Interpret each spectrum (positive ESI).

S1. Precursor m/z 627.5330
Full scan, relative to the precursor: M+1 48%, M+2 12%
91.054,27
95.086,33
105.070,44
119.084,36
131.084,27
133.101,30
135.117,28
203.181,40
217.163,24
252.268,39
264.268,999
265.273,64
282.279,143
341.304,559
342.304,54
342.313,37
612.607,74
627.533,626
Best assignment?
Ion formula probably C41H71O4+. The call may need more than this one scan. Eluted at 12.5 min. CE 15.

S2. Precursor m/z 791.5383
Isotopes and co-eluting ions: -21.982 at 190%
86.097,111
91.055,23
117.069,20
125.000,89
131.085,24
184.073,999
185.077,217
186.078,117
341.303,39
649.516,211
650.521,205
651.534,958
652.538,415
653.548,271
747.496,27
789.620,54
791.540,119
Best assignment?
Precursor loses C2H8NO4P to 650.521. Eluted at 13.4 min. CE 15.

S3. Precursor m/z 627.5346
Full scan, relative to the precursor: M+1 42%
81.069,43 "C6H9+"
91.054,74 "C7H7+"
93.069,27 "C7H9+"
95.086,61 "C7H11+"
105.071,45
117.071,51 "C9H9+"
119.085,78 "C9H11+"
129.069,22
131.086,37 "C10H11+"
133.102,55 "C10H13+"
143.083,22
145.101,25
159.118,27 "C12H15+"
171.115,39
203.179,79 "C15H23+"
269.226,34 "C20H29+"
341.305,622 "C21H41O3+"
342.306,79
342.312,159
388.990,25
395.315,44 "C24H43O4+"
627.533,999 "C41H71O4+ (precursor)"
What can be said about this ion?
Ion formula probably C41H71O4+. Eluted at 13.5 min. CE 15.

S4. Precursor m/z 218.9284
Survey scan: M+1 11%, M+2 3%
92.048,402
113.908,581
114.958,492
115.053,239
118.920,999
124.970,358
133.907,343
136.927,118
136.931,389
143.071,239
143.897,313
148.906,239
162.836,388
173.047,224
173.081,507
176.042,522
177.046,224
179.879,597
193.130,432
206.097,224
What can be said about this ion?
Precursor loses C2H5NO2 to 143.897. Eluted at 14.0 min. CE 15.

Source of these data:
Acquired on: Waters SYNAPT G2-S
